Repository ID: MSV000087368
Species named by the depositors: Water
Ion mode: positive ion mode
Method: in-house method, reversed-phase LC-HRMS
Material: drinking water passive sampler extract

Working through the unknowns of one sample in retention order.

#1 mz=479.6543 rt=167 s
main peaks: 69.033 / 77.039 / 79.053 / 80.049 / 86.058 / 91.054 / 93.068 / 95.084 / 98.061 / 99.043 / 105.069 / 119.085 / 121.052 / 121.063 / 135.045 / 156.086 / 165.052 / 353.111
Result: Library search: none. No confident formula.

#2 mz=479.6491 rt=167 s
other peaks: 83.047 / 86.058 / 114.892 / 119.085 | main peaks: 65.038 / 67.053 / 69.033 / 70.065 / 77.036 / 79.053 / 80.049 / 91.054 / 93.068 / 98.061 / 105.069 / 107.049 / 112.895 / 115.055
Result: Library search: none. No confident formula. Low-mass fragments fit 107.049 C7H7O+, 70.065 C4H8N+.

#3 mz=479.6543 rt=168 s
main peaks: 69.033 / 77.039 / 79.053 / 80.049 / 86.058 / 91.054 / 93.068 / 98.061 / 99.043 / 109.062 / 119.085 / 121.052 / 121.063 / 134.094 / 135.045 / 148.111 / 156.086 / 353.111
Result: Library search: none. No confident formula.

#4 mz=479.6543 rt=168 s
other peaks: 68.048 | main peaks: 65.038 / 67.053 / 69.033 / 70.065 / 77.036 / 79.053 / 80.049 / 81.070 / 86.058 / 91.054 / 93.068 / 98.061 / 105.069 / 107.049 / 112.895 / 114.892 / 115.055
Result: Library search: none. No confident formula. Low-mass fragments fit 107.049 C7H7O+, 81.070 C6H9+, 70.065 C4H8N+.

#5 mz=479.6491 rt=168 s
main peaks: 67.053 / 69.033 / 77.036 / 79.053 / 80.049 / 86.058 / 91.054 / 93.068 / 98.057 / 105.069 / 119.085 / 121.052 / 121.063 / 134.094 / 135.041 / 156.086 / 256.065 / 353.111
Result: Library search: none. No confident formula.

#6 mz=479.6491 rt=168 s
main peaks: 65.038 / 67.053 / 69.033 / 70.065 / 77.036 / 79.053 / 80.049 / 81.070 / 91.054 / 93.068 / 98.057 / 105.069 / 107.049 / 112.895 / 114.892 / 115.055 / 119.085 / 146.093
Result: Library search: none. No confident formula. Low-mass fragments fit 107.049 C7H7O+, 81.070 C6H9+, 70.065 C4H8N+.

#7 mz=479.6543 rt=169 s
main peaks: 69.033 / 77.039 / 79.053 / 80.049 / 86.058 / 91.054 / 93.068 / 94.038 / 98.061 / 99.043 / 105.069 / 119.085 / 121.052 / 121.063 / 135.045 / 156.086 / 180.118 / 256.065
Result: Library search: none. No confident formula.

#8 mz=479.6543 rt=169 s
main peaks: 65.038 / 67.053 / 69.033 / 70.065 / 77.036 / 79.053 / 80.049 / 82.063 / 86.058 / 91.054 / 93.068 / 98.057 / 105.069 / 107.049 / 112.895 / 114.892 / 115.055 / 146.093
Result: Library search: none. No confident formula. Low-mass fragments fit 107.049 C7H7O+, 70.065 C4H8N+.

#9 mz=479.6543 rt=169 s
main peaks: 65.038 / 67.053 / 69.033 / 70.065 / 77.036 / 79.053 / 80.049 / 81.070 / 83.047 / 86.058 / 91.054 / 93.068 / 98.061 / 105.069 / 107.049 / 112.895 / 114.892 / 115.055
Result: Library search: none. No confident formula. Low-mass fragments fit 107.049 C7H7O+, 81.070 C6H9+, 70.065 C4H8N+.

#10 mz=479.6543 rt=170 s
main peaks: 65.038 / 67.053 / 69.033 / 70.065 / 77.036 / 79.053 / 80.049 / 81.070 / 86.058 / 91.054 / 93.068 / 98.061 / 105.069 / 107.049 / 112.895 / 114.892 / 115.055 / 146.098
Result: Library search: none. No confident formula. Low-mass fragments fit 107.049 C7H7O+, 81.070 C6H9+, 70.065 C4H8N+.

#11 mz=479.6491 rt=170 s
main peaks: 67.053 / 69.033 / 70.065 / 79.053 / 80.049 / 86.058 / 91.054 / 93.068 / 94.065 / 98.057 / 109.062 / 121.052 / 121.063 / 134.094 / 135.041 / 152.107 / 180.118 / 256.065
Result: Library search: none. No confident formula. Low-mass fragments fit 70.065 C4H8N+.

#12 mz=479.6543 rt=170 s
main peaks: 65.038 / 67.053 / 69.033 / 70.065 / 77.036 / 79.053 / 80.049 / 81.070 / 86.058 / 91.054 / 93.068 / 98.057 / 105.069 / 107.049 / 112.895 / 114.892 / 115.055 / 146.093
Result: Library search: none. No confident formula. Low-mass fragments fit 107.049 C7H7O+, 81.070 C6H9+, 70.065 C4H8N+.

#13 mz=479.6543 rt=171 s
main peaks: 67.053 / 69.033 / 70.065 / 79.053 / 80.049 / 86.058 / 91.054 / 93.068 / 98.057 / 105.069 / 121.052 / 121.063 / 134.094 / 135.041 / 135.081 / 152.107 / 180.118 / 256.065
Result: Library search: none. No confident formula. Low-mass fragments fit 70.065 C4H8N+.

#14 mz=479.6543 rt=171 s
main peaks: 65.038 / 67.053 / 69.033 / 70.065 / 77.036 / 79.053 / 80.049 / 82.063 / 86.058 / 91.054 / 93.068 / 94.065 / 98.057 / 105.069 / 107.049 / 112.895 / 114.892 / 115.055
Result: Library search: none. No confident formula. Low-mass fragments fit 107.049 C7H7O+, 70.065 C4H8N+.

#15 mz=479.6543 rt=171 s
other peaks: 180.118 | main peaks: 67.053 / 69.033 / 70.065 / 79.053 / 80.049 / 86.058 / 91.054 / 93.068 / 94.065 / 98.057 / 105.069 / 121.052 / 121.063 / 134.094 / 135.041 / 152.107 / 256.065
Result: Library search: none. No confident formula. Low-mass fragments fit 70.065 C4H8N+.

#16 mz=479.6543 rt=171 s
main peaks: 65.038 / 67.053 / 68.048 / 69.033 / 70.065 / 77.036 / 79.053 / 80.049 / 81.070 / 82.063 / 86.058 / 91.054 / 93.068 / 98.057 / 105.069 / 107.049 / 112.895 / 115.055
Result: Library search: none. No confident formula. Low-mass fragments fit 107.049 C7H7O+, 81.070 C6H9+, 70.065 C4H8N+.

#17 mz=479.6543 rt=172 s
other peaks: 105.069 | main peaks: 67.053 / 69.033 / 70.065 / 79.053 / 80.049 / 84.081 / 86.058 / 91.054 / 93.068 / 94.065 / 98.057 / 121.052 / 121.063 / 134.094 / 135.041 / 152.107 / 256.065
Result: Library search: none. No confident formula. Low-mass fragments fit 84.081 C5H10N+, 70.065 C4H8N+.

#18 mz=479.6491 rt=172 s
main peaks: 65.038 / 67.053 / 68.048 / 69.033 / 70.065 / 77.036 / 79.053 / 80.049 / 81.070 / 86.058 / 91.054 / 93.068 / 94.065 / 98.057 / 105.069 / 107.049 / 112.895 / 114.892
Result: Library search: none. No confident formula. Low-mass fragments fit 107.049 C7H7O+, 81.070 C6H9+, 70.065 C4H8N+.

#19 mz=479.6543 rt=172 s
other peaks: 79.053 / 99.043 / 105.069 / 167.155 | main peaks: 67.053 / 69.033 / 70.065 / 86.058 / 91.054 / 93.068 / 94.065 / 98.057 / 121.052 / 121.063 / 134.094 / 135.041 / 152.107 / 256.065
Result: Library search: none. No confident formula. Low-mass fragments fit 70.065 C4H8N+.

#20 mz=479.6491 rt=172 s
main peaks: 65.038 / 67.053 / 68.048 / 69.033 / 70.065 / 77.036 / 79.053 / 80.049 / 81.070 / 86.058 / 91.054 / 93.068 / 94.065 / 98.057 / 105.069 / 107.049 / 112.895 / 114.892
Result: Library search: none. No confident formula. Low-mass fragments fit 107.049 C7H7O+, 81.070 C6H9+, 70.065 C4H8N+.

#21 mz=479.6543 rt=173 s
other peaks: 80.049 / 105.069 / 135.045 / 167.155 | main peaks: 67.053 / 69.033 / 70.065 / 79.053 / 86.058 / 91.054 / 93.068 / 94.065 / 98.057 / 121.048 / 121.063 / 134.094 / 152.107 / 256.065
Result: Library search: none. No confident formula. Low-mass fragments fit 70.065 C4H8N+.

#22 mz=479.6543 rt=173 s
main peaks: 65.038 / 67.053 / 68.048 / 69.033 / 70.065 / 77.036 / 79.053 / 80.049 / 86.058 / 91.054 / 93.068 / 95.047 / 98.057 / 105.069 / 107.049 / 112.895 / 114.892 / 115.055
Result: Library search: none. No confident formula. Low-mass fragments fit 107.049 C7H7O+, 70.065 C4H8N+.

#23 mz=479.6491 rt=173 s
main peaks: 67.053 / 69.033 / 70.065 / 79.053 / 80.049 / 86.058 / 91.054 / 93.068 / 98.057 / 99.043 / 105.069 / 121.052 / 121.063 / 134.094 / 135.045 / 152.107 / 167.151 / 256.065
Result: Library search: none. No confident formula. Low-mass fragments fit 70.065 C4H8N+.

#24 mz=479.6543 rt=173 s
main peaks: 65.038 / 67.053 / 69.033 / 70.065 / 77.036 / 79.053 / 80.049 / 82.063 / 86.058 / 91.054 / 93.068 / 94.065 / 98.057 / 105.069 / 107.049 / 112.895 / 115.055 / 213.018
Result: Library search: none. No confident formula. Low-mass fragments fit 107.049 C7H7O+, 70.065 C4H8N+.

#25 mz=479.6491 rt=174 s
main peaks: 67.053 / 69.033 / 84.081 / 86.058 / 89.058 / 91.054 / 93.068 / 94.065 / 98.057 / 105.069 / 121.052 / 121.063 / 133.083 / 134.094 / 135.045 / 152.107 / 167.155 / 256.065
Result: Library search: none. No confident formula. Low-mass fragments fit 84.081 C5H10N+.
